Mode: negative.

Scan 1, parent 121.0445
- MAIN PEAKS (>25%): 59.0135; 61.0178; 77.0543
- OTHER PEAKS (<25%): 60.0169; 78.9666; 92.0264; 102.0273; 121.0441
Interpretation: Precursor loses CO2 to 77.0543. RT = 455 s Energy setting: 35.

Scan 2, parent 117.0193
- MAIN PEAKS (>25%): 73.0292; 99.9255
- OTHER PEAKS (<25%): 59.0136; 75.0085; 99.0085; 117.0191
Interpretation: Tentatively Succinic acid, O=C(O)CCC(=O)O (C4H6O4, [M-H]-). Estimated probability 0.63. RT = 456 s Energy setting: 35.
Annotated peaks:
  117.0191 = C4H5O4- precursor
  99.0085 = C4H3O3- (loss of H2O)
  75.0085 = C2H3O3- (loss of C2H2O)
  73.0292 = C3H5O2- (loss of CO2)
  59.0136 = C2H3O2- (loss of C2H2O2)
Possible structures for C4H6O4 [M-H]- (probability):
  Succinic acid, O=C(O)CCC(=O)O 0.63
  not listed 0.37

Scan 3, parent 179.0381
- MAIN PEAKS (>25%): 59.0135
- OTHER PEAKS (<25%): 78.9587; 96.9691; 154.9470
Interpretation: Ranked ion formulas (unconfirmed): C6H11O4S- 0.78. Top candidate: [M-H]- of C6H12O4S. Fragments with one fitting formula: 59.0135 C2H3O2-. RT = 456 s Energy setting: 35.

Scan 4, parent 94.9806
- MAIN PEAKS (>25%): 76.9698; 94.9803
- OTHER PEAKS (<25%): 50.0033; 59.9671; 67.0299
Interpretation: Reads as inorganic or metal-containing ion. A better scan would help confirm this. Estimated probability 0.78. RT = 456 s Energy setting: 35.

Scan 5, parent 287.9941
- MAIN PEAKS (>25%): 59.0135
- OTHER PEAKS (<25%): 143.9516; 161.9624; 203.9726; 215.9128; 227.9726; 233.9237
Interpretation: Ranked ion formulas (unconfirmed): C8H8N3O5P2- 0.29. Fragments with one fitting formula: 59.0135 C2H3O2-. RT = 456 s Energy setting: 35.

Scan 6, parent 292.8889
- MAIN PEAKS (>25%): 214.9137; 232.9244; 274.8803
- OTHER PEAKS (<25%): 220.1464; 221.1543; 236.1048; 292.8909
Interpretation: Reads as inorganic or metal-containing ion. Estimated probability 0.80. RT = 457 s Energy setting: 35.

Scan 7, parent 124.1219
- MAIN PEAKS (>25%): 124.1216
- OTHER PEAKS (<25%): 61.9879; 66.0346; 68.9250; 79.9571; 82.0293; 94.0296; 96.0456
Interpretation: Unknown. RT = 457 s Energy setting: 35.

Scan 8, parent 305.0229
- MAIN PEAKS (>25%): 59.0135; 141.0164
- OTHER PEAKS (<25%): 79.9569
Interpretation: Reads as salt cluster ion (C8H12O8Na3-). Estimated probability 0.96. RT = 457 s Energy setting: 35.

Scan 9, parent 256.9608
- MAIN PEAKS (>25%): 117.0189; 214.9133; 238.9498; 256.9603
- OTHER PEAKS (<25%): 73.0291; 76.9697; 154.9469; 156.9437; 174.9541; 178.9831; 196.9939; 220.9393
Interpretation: Reads as inorganic or metal-containing ion. Estimated probability 0.80. RT = 457 s Energy setting: 35.

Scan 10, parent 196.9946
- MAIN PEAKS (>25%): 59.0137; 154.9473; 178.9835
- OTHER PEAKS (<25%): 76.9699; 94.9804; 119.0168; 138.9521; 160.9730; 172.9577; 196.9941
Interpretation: Reads as inorganic or metal-containing ion. A better scan would help confirm this. Estimated probability 0.78. RT = 458 s Energy setting: 35.

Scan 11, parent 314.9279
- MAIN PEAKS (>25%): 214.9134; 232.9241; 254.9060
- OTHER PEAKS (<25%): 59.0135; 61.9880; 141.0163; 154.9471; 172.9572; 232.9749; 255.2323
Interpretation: Reads as inorganic or metal-containing ion. Estimated probability 0.80. RT = 458 s Energy setting: 35.

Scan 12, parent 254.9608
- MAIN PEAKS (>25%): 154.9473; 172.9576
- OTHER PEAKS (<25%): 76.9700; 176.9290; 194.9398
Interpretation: Reads as inorganic or metal-containing ion. Estimated probability 0.80. The spectrum may be mixed. RT = 458 s Energy setting: 35.

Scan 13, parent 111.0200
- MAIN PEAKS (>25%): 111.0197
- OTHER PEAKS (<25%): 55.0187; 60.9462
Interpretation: Likely formula C4H4N2O2 ([M-H]-, ion C4H3N2O2-). A better scan would help confirm this. Estimated probability 0.83. RT = 458 s Energy setting: 35.
Annotated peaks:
  111.0197 = C4H3N2O2- precursor
  55.0187 = C3H3O- (loss of CN2O)
Possible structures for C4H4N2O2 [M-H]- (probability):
  1H-pyrazole-5-carboxylic acid, O=C(O)c1cc[nH]n1 0.13
  3H-imidazole-4-carboxylic acid, O=C(O)c1c[nH]cn1 0.09
  4-hydroxy-1H-pyrimidin-6-one, O=c1cc(O)nc[nH]1 0.06
  4-hydroperoxypyridazine, OOc1ccnnc1 0.04
  not listed 0.68

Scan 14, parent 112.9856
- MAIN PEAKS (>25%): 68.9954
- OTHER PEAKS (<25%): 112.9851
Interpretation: [M-H]- of C2HF3O2, probably Trifluoroacetic acid, O=C(O)C(F)(F)F. A better scan would help confirm this. Estimated probability 0.77. RT = 458 s Energy setting: 35.
Annotated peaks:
  112.9851 = C2F3O2- precursor
  68.9954 = CF3- (loss of CO2)
Possible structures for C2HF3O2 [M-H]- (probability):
  Trifluoroacetic acid, O=C(O)C(F)(F)F 0.77
  not listed 0.23

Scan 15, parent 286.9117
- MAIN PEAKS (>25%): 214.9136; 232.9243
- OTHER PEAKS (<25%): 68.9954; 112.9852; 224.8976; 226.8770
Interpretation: Reads as inorganic or metal-containing ion. Estimated probability 0.80. RT = 459 s Energy setting: 35.

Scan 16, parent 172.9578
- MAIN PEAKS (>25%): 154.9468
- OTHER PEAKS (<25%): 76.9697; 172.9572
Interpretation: Reads as inorganic or metal-containing ion. Estimated probability 0.80. RT = 459 s Energy setting: 35.

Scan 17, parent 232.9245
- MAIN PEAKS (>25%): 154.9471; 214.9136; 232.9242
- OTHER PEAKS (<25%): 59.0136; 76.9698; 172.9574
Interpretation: Reads as inorganic or metal-containing ion. Estimated probability 0.80. RT = 459 s Energy setting: 35.

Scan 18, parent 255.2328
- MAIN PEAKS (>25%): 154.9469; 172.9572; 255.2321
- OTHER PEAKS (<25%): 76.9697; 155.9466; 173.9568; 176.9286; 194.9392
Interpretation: The ion is C16H31O2-. Some main peaks are unassigned, so the spectrum may be mixed. The spectrum may be mixed. RT = 459 s Energy setting: 35.

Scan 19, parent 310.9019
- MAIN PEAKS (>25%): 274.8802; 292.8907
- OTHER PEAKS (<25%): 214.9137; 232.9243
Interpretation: Precursor loses H2O to 292.8907, 2 H2O to 274.8802. RT = 459 s Energy setting: 35.

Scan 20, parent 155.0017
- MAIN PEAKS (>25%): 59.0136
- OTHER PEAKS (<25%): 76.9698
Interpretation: Tentative composition C3H7O5S-. The call may need more than this one scan. Estimated probability 0.84. RT = 459 s Energy setting: 35.
Annotated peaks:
  59.0136 = C2H3O2- (loss of CH4O3S)
Possible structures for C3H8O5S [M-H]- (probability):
  LLQ, O=S(=O)(O)CC(O)CO 0.45
  2,2-dihydroxypropane-1-sulfonic acid, CC(O)(O)CS(=O)(=O)O 0.03
  not listed 0.52

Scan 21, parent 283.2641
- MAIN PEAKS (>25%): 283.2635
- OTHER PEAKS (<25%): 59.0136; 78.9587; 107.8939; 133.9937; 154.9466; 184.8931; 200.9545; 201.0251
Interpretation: Likely formula C18H36O2 ([M-H]-, ion C18H35O2-). RT = 460 s Energy setting: 35.

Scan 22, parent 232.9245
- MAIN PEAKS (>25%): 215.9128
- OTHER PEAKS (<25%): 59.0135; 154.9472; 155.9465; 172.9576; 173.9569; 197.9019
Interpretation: Reads as inorganic or metal-containing ion. Estimated probability 0.80. RT = 460 s Energy setting: 35.

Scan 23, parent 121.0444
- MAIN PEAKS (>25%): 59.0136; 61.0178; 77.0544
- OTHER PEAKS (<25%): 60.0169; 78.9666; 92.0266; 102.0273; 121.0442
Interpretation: Precursor loses CO2 to 77.0544. RT = 460 s Energy setting: 35.

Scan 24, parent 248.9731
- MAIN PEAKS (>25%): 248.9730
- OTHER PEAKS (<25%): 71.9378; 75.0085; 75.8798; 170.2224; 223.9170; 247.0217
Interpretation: Tentative composition C9H7Cl2O4-. A better scan would help confirm this. Estimated probability 0.71. RT = 460 s Energy setting: 35.
Annotated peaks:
  248.9730 = C9H7Cl2O4- precursor
  75.0085 = C2H3O3-

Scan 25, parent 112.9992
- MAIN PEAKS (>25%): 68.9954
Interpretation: Tentative composition C3HN2O3-. A better scan would help confirm this. Some main peaks are unassigned, so the spectrum may be mixed. The spectrum may be mixed. RT = 461 s Energy setting: 35.

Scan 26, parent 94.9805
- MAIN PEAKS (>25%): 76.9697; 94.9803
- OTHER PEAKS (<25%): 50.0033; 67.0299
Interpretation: Reads as inorganic or metal-containing ion. Estimated probability 0.80. RT = 461 s Energy setting: 35.

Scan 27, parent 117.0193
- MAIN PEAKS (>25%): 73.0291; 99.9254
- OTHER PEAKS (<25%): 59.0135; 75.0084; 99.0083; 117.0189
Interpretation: Tentatively Succinic acid, O=C(O)CCC(=O)O (C4H6O4, [M-H]-). Estimated probability 0.63. RT = 461 s Energy setting: 35.
Annotated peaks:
  117.0189 = C4H5O4- precursor
  99.0083 = C4H3O3- (loss of H2O)
  75.0084 = C2H3O3- (loss of C2H2O)
  73.0291 = C3H5O2- (loss of CO2)
  59.0135 = C2H3O2- (loss of C2H2O2)
Possible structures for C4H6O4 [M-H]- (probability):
  Succinic acid, O=C(O)CCC(=O)O 0.63
  not listed 0.37

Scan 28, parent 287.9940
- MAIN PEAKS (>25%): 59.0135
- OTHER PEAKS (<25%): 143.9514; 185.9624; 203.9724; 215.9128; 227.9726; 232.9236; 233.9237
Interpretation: Ranked ion formulas (unconfirmed): C8H8N3O5P2- 0.23. Fragments with one fitting formula: 59.0135 C2H3O2-. RT = 461 s Energy setting: 35.

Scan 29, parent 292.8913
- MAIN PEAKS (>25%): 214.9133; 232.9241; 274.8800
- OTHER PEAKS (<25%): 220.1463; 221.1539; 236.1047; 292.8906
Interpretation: Reads as inorganic or metal-containing ion. Estimated probability 0.80. RT = 462 s Energy setting: 35.

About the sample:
Organism: Homo sapiens
Acquired on: Thermo Orbitrap Fusion Lumos Tribrid
Study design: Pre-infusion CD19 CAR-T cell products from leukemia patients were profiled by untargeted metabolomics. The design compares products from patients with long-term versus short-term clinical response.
Clinical group: leukemia
Material: pre-infusion CD19 CAR-T cells
Method: HILIC negative mode
Sample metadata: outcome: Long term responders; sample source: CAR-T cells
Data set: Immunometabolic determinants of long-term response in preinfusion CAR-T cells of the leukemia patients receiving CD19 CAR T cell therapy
